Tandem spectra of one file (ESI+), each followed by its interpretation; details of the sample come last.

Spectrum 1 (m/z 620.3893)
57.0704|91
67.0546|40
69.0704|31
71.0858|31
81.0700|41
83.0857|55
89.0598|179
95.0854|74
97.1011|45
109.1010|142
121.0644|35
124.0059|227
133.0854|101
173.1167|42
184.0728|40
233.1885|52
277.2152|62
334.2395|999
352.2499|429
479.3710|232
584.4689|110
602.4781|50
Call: Neutral losses: C2H8NO4P to 479.3710. Fragments with one fitting formula: 109.1010 C8H13+, 95.0854 C7H11+, 89.0598 C4H9O2+, 83.0857 C6H11+, 57.0704 C4H9+. Possible markers: 89.0598 (polyethylene glycol unit). tR 20.3 min.

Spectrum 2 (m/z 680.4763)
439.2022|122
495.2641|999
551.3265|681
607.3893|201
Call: Tentatively Tris(2,4-di-tert-butylphenyl)phosphate, CC(C)(C)c1ccc(OP(=O)(Oc2ccc(C(C)(C)C)cc2C(C)(C)C)Oc2ccc(C(C)(C)C)cc2C(C)(C)C)c(C(C)(C)C)c1 (C42H63O4P, [M+NH4]+). tR 20.3 min.
Candidates for C42H63O4P [M+NH4]+, with the chance of each: Tris(2,4-di-tert-butylphenyl)phosphate, CC(C)(C)c1ccc(OP(=O)(Oc2ccc(C(C)(C)C)cc2C(C)(C)C)Oc2ccc(C(C)(C)C)cc2C(C)(C)C)c(C(C)(C)C)c1 (0.64) | other (0.36)
Assigned peaks: 607.3893 C38H56O4P+ (C4H11N lost) | 551.3265 C34H48O4P+ | 495.2641 C30H40O4P+ | 439.2022 C26H32O4P+

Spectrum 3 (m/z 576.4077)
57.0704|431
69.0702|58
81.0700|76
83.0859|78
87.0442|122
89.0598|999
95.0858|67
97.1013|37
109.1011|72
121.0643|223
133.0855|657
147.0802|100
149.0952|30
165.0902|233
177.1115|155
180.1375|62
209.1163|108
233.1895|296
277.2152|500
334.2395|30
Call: Tentatively Anapoe-X-114, CC(C)(C)CC(C)(C)c1ccc(OCCOCCOCCOCCOCCOCCOCCOCCO)cc1 (C30H54O9, [M+NH4]+). tR 20.3 min.
Candidates for C30H54O9 [M+NH4]+, with the chance of each: Anapoe-X-114, CC(C)(C)CC(C)(C)c1ccc(OCCOCCOCCOCCOCCOCCOCCOCCO)cc1 (0.51) | CCCCCCCCc1ccc(OCCOCCOCCOCCOCCOCCOCCOCCO)cc1 (0.11) | other (0.38)
Assigned peaks: 277.2152 C18H29O2+ | 233.1895 C16H25O+ | 209.1163 C12H17O3+ | 180.1375 C11H18NO+ | 177.1115 C8H17O4+ | 165.0902 C10H13O2+ | 147.0802 C10H11O+ | 133.0855 C6H13O3+ | 121.0643 C8H9O+ | 109.1011 C8H13+ | 95.0858 C7H11+ | 89.0598 C4H9O2+ | 87.0442 C4H7O2+ | 83.0859 C6H11+ | 81.0700 C6H9+ | 69.0702 C5H9+ | 57.0704 C4H9+

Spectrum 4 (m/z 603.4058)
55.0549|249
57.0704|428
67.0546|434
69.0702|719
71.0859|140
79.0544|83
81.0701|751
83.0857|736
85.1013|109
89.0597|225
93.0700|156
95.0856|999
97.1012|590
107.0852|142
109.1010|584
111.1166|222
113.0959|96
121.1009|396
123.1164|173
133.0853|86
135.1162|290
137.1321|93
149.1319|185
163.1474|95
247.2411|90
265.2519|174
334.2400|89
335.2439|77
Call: Tentative composition C32H59O10+. This ion alone may not settle the call. tR 20.3 min.
Assigned peaks: 265.2519 C18H33O+ | 247.2411 C18H31+ | 163.1474 C12H19+ | 149.1319 C11H17+ | 137.1321 C10H17+ | 135.1162 C10H15+ | 133.0853 C6H13O3+ | 123.1164 C9H15+ | 121.1009 C9H13+ | 113.0959 C7H13O+ | 111.1166 C8H15+ | 109.1010 C8H13+ | 107.0852 C8H11+ | 97.1012 C7H13+ | 95.0856 C7H11+ | 93.0700 C7H9+ | 89.0597 C4H9O2+ | 85.1013 C6H13+ | 83.0857 C6H11+ | 81.0701 C6H9+ | 79.0544 C6H7+ | 71.0859 C5H11+ | 69.0702 C5H9+ | 67.0546 C5H7+ | 57.0704 C4H9+ | 55.0549 C4H7+

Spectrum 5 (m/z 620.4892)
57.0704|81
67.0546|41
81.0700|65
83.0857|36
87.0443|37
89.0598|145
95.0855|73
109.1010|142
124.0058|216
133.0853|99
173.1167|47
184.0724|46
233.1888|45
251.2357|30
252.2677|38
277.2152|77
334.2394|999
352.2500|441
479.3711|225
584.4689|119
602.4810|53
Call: [M+H]+ of C34H69NO6S; a weak lead is Sulfobacin A, CC(C)CCCCCCCCCCCC(O)CC(=O)NC(CS(=O)(=O)O)C(O)CCCCCCCCCCCC(C)C or something close to it. tR 20.4 min.
Candidates for C34H69NO6S [M+H]+, with the chance of each: Sulfobacin A, CC(C)CCCCCCCCCCCC(O)CC(=O)NC(CS(=O)(=O)O)C(O)CCCCCCCCCCCC(C)C (0.53) | CCCCCCCCCCCCCCCC(O)C(=O)NC(CS(=O)(=O)O)C(O)CCCCCCCCCCCCCC (0.09) | other (0.38)
Assigned peaks: 602.4810 C34H68NO5S+ (H2O lost) | 584.4689 C34H66NO4S+ (2 H2O lost) | 352.2500 C17H38NO4S+ | 334.2394 C17H36NO3S+ | 277.2152 C18H29O2+ | 233.1888 C16H25O+ | 173.1167 C9H17O3+ | 124.0058 C2H6NO3S+ | 109.1010 C8H13+ | 95.0855 C7H11+ | 81.0700 C6H9+ | 67.0546 C5H7+ | 57.0704 C4H9+

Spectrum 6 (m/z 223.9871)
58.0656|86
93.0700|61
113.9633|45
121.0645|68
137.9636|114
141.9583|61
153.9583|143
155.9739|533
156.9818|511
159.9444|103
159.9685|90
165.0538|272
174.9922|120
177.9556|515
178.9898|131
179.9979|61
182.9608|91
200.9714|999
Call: Reads as inorganic or metal-containing ion. tR 20.4 min.

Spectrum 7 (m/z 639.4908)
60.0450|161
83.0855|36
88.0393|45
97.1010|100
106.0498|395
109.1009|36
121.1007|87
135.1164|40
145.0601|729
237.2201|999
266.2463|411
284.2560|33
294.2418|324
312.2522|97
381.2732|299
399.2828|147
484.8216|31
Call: Likely formula C36H66N2O7 ([M+H]+, ion C36H67N2O7+). Class: Carboxylic acids and derivatives. tR 20.4 min.
Candidates for C36H66N2O7 [M+H]+, with the chance of each: CC(C)CCCCCCCC=CCCC(=O)OC(CCCCCCCCCCC(C)C)CC(=O)NCC(=O)NC(CO)C(=O)O (0.30) | CCCCCC=CCCCCCCCC(=O)OC(CCCCCCCC)CCCCCCC(=O)NCC(=O)NC(CO)C(=O)O (0.11) | other (0.59)
Assigned peaks: 399.2828 C21H39N2O5+ | 381.2732 C21H37N2O4+ | 312.2522 C18H34NO3+ | 294.2418 C18H32NO2+ | 266.2463 C17H32NO+ | 237.2201 C16H29O+ | 145.0601 C5H9N2O3+ | 135.1164 C10H15+ | 121.1007 C9H13+ | 106.0498 C3H8NO3+ | 97.1010 C7H13+ | 88.0393 C3H6NO2+ | 60.0450 C2H6NO+

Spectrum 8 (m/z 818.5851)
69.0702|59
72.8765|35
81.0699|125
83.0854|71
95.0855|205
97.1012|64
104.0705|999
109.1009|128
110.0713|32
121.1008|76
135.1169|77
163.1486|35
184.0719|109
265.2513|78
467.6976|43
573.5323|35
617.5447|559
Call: Fragments with one fitting formula: 135.1169 C10H15+, 121.1008 C9H13+, 109.1009 C8H13+, 104.0705 C4H10NO2+, 97.1012 C7H13+, 95.0855 C7H11+, 83.0854 C6H11+, 81.0699 C6H9+, 69.0702 C5H9+. tR 20.4 min.

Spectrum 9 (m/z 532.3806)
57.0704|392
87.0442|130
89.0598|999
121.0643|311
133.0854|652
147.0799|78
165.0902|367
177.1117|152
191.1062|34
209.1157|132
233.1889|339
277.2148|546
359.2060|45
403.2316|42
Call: [M+NH4]+ of C28H50O8, probably CC(C)(C)CC(C)(C)c1ccc(OCCOCCOCCOCCOCCOCCOCCO)cc1. tR 20.4 min.
Candidates for C28H50O8 [M+NH4]+, with the chance of each: CC(C)(C)CC(C)(C)c1ccc(OCCOCCOCCOCCOCCOCCOCCO)cc1 (0.78) | other (0.22)
Assigned peaks: 403.2316 C20H35O8+ (piece *c1ccc(OCCOCCOCCOCCOCCOCCOCCO)cc1) | 359.2060 C18H31O7+ | 277.2148 C18H29O2+ (piece *CCOCCOc1ccc(C(C)(C)CC(C)(C)C)cc1) | 233.1889 C16H25O+ (piece *CCOc1ccc(C(C)(C)CC(C)(C)C)cc1) | 165.0902 C10H13O2+ | 147.0799 C10H11O+ | 121.0643 C8H9O+ | 87.0442 C4H7O2+ | 57.0704 C4H9+ (piece *C(C)(C)C)

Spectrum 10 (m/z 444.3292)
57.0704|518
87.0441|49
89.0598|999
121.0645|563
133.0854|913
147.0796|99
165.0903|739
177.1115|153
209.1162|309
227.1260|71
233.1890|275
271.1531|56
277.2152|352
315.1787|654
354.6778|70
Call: [M+NH4]+ of C24H42O6, probably CC(C)(C)CC(C)(C)c1ccc(OCCOCCOCCOCCOCCO)cc1. tR 20.4 min.
Candidates for C24H42O6 [M+NH4]+, with the chance of each: CC(C)(C)CC(C)(C)c1ccc(OCCOCCOCCOCCOCCO)cc1 (0.77) | other (0.23)
Assigned peaks: 315.1787 C16H27O6+ (piece *c1ccc(OCCOCCOCCOCCOCCO)cc1) | 271.1531 C14H23O5+ | 233.1890 C16H25O+ (piece *CCOc1ccc(C(C)(C)CC(C)(C)C)cc1) | 209.1162 C12H17O3+ | 165.0903 C10H13O2+ | 147.0796 C10H11O+ | 121.0645 C8H9O+ | 87.0441 C4H7O2+ | 57.0704 C4H9+ (piece *C(C)(C)C)

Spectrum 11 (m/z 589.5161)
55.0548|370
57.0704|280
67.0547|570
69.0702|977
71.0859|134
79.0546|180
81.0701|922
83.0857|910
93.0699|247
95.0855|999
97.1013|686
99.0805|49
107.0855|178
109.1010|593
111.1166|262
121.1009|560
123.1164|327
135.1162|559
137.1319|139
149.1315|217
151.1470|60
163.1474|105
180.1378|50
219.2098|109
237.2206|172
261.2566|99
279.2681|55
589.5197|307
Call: Likely formula C38H70O5 ([M+H-H2O]+, ion C38H69O4+). tR 20.4 min.
Assigned peaks: 589.5197 C38H69O4+ (precursor) | 279.2681 C19H35O+ | 261.2566 C19H33+ | 237.2206 C16H29O+ | 219.2098 C16H27+ | 163.1474 C12H19+ | 151.1470 C11H19+ | 149.1315 C11H17+ | 137.1319 C10H17+ | 135.1162 C10H15+ | 123.1164 C9H15+ | 121.1009 C9H13+ | 111.1166 C8H15+ | 109.1010 C8H13+ | 107.0855 C8H11+ | 99.0805 C6H11O+ | 97.1013 C7H13+ | 95.0855 C7H11+ | 93.0699 C7H9+ | 83.0857 C6H11+ | 81.0701 C6H9+ | 79.0546 C6H7+ | 71.0859 C5H11+ | 69.0702 C5H9+ | 67.0547 C5H7+ | 57.0704 C4H9+ | 55.0548 C4H7+

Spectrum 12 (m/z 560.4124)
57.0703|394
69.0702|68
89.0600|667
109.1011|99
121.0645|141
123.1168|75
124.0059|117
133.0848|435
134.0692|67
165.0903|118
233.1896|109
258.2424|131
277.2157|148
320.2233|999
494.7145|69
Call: Likely formula C30H54O8 ([M+NH4]+, ion C30H58NO8+). This scan alone may not settle the call. tR 20.5 min.
Candidates for C30H54O8 [M+NH4]+, with the chance of each: CCOCCOCCOCCOCCOCCOCCOCCOc1ccc(C(C)(C)CC(C)(C)C)cc1 (0.49) | other (0.51)
Assigned peaks: 277.2157 C18H29O2+ | 258.2424 C15H32NO2+ | 233.1896 C16H25O+ | 165.0903 C10H13O2+ | 123.1168 C9H15+ | 121.0645 C8H9O+ | 109.1011 C8H13+ | 69.0702 C5H9+ | 57.0703 C4H9+

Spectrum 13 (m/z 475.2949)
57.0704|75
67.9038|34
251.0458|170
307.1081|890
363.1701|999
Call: Likely formula C28H43O4P ([M+H]+, ion C28H44O4P+). tR 20.5 min.
Candidates for C28H43O4P [M+H]+, with the chance of each: bis(2,4-ditert-butylphenyl) hydrogen phosphate, CC(C)(C)c1ccc(OP(=O)(O)Oc2ccc(C(C)(C)C)cc2C(C)(C)C)c(C(C)(C)C)c1 (0.30) | bis(2,6-ditert-butylphenyl) hydrogen phosphate, CC(C)(C)c1cccc(C(C)(C)C)c1OP(=O)(O)Oc1c(C(C)(C)C)cccc1C(C)(C)C (0.07) | CC(C)(C)CC(C)(C)c1ccc(OP(=O)(O)Oc2ccc(C(C)(C)CC(C)(C)C)cc2)cc1 (0.04) | bis(3,5-ditert-butylphenyl) hydrogen phosphate, CC(C)(C)c1cc(OP(=O)(O)Oc2cc(C(C)(C)C)cc(C(C)(C)C)c2)cc(C(C)(C)C)c1 (0.03) | other (0.56)
Assigned peaks: 363.1701 C20H28O4P+ | 307.1081 C16H20O4P+ | 251.0458 C12H12O4P+ | 57.0704 C4H9+

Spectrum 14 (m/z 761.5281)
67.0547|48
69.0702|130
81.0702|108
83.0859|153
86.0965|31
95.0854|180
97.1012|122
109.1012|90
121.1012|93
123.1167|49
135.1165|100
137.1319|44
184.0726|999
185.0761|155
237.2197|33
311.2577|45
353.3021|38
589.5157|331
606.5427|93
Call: Fragments with one fitting formula: 135.1165 C10H15+, 121.1012 C9H13+, 109.1012 C8H13+, 97.1012 C7H13+, 95.0854 C7H11+, 83.0859 C6H11+, 81.0702 C6H9+, 69.0702 C5H9+. tR 20.5 min.

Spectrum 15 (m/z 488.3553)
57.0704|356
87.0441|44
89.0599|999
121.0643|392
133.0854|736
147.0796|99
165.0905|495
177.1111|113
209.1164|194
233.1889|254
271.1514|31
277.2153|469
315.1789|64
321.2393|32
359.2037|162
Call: [M+NH4]+ of C26H46O7, probably CC(C)(C)CC(C)(C)c1ccc(OCCOCCOCCOCCOCCOCCO)cc1. tR 20.5 min.
Candidates for C26H46O7 [M+NH4]+, with the chance of each: CC(C)(C)CC(C)(C)c1ccc(OCCOCCOCCOCCOCCOCCO)cc1 (0.77) | other (0.23)
Assigned peaks: 315.1789 C16H27O6+ | 233.1889 C16H25O+ (piece *CCOc1ccc(C(C)(C)CC(C)(C)C)cc1) | 209.1164 C12H17O3+ | 165.0905 C10H13O2+ | 147.0796 C10H11O+ | 121.0643 C8H9O+ | 87.0441 C4H7O2+ | 57.0704 C4H9+ (piece *C(C)(C)C)

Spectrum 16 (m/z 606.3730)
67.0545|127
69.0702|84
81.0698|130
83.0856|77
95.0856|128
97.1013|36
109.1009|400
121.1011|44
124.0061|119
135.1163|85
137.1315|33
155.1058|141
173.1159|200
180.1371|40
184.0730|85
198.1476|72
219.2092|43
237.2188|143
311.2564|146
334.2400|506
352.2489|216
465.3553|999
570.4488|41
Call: Tentative composition C30H57NO9P+. tR 20.5 min.
Assigned peaks: 465.3553 C28H49O5+ | 352.2489 C20H34NO4+ | 311.2564 C19H35O3+ | 198.1476 C11H20NO2+ | 184.0730 C5H15NO4P+ | 155.1058 C9H15O2+ | 135.1163 C10H15+ | 121.1011 C9H13+ | 109.1009 C8H13+ | 95.0856 C7H11+ | 83.0856 C6H11+ | 81.0698 C6H9+ | 69.0702 C5H9+ | 67.0545 C5H7+

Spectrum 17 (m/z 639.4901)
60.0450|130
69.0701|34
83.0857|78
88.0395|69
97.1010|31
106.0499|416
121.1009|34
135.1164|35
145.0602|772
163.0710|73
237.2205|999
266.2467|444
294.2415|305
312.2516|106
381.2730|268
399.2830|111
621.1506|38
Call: Likely formula C36H66N2O7 ([M+H]+, ion C36H67N2O7+). Class: Carboxylic acids and derivatives. tR 20.6 min.
Candidates for C36H66N2O7 [M+H]+, with the chance of each: CC(C)CCCCCCCC=CCCC(=O)OC(CCCCCCCCCCC(C)C)CC(=O)NCC(=O)NC(CO)C(=O)O (0.30) | CCCCCC=CCCCCCCCC(=O)OC(CCCCCCCC)CCCCCCC(=O)NCC(=O)NC(CO)C(=O)O (0.11) | other (0.59)
Assigned peaks: 399.2830 C21H39N2O5+ | 381.2730 C21H37N2O4+ | 312.2516 C18H34NO3+ | 294.2415 C18H32NO2+ | 266.2467 C17H32NO+ | 237.2205 C16H29O+ | 163.0710 C5H11N2O4+ | 145.0602 C5H9N2O3+ | 106.0499 C3H8NO3+ | 88.0395 C3H6NO2+ | 83.0857 C6H11+ | 60.0450 C2H6NO+

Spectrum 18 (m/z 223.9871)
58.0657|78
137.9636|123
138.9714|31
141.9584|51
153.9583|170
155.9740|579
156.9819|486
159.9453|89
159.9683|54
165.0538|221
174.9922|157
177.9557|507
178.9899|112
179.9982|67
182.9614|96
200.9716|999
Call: Reads as inorganic or metal-containing ion. tR 20.6 min.

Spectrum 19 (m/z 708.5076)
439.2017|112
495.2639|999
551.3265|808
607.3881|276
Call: Formula candidates: C44H71NO4P+ (100% of fragment height). tR 20.6 min.

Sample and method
Organism or sample type: Pseudoalteromonas denitrificans
MS platform: Q Exactive Plus
Preparation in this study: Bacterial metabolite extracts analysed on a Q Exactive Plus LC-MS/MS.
Material: bacterial metabolite extract
Setting: Wadden Sea isolate
Project: microbeMASST submission MPI Bremen
MassIVE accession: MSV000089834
